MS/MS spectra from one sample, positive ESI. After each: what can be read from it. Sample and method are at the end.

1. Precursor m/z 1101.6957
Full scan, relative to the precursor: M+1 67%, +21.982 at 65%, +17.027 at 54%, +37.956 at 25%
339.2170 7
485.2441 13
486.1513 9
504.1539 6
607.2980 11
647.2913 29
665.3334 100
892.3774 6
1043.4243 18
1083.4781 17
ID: Tentatively Aureobasidin A, CCC(C)C1NC(=O)C2CCCN2C(=O)C(Cc2ccccc2)N(C)C(=O)C(Cc2ccccc2)NC(=O)C(C(C)C)N(C)C(=O)C(C(C)CC)OC(=O)C(C(C)(C)O)N(C)C(=O)C(CC(C)C)NC(=O)C(C(C)C)N(C)C1=O or a related isomer (C60H92N8O11, [M+H]+). A better scan would help confirm this. Observed at 2154 s. Energy setting: 35.
Structure candidates for C60H92N8O11 [M+H]+, most likely first: 52% Aureobasidin A, CCC(C)C1NC(=O)C2CCCN2C(=O)C(Cc2ccccc2)N(C)C(=O)C(Cc2ccccc2)NC(=O)C(C(C)C)N(C)C(=O)C(C(C)CC)OC(=O)C(C(C)(C)O)N(C)C(=O)C(CC(C)C)NC(=O)C(C(C)C)N(C)C1=O; 3% CCC(C)C1OC(=O)C(C(C)(C)O)N(C)C(=O)C(CC(C)C)NC(=O)C(C(C)C)N(C)C(=O)C(CC(C)C)NC(=O)C2CCCN2C(=O)C(Cc2ccccc2)N(C)C(=O)C(Cc2ccccc2)NC(=O)C(C(C)C)N(C)C1=O; 45% none of these

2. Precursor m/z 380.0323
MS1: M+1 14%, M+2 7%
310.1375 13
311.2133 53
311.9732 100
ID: Likely inorganic or metal-containing ion. A better scan would help confirm this. Observed at 2154 s. Energy setting: 35.

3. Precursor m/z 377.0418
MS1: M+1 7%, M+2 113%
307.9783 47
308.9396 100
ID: Likely inorganic or metal-containing ion. A better scan would help confirm this. Observed at 2154 s. Energy setting: 35.

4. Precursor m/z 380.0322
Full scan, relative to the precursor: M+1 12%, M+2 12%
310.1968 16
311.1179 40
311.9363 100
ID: Likely inorganic or metal-containing ion. A better scan would help confirm this. Observed at 2156 s. Energy setting: 35.

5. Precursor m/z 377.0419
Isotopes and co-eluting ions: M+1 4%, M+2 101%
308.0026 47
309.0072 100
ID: Likely inorganic or metal-containing ion. A better scan would help confirm this. Observed at 2156 s. Energy setting: 35.

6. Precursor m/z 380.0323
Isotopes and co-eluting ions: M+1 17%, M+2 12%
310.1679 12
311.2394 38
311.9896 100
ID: Likely inorganic or metal-containing ion. A better scan would help confirm this. Observed at 2158 s. Energy setting: 35.

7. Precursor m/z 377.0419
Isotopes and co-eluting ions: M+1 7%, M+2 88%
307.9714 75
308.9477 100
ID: Likely inorganic or metal-containing ion. A better scan would help confirm this. Observed at 2159 s. Energy setting: 35.

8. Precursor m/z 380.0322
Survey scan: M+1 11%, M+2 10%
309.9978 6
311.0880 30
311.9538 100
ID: Likely inorganic or metal-containing ion. A better scan would help confirm this. Observed at 2160 s. Energy setting: 35.

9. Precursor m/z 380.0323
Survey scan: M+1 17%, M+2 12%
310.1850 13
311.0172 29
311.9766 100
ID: Likely inorganic or metal-containing ion. A better scan would help confirm this. Observed at 2163 s. Energy setting: 35.

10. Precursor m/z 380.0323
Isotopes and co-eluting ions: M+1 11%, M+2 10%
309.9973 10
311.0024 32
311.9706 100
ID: Likely inorganic or metal-containing ion. A better scan would help confirm this. Observed at 2165 s. Energy setting: 35.

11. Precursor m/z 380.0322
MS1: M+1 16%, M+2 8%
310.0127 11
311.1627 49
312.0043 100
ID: Likely inorganic or metal-containing ion. A better scan would help confirm this. Observed at 2167 s. Energy setting: 35.

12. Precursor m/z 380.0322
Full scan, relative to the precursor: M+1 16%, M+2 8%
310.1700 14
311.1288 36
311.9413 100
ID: Likely inorganic or metal-containing ion. A better scan would help confirm this. Observed at 2168 s. Energy setting: 35.

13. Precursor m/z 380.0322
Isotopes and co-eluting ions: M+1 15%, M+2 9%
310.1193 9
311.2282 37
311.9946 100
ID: Likely inorganic or metal-containing ion. A better scan would help confirm this. Observed at 2232 s. Energy setting: 35.

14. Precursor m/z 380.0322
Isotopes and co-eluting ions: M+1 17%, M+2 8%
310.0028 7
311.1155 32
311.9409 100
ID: Likely inorganic or metal-containing ion. A better scan would help confirm this. Observed at 2234 s. Energy setting: 35.

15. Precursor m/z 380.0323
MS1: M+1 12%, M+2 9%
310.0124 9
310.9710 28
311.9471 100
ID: Likely inorganic or metal-containing ion. A better scan would help confirm this. Observed at 2236 s. Energy setting: 35.

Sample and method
Source given for the study: Spinacia oleracea
Acquired on: LTQ-FT (Thermo Fisher Scientific)
Sample: treatment: no film; tissue: leaf; organism: Spinacia oleracea; cultivar: Wasesaradaakari
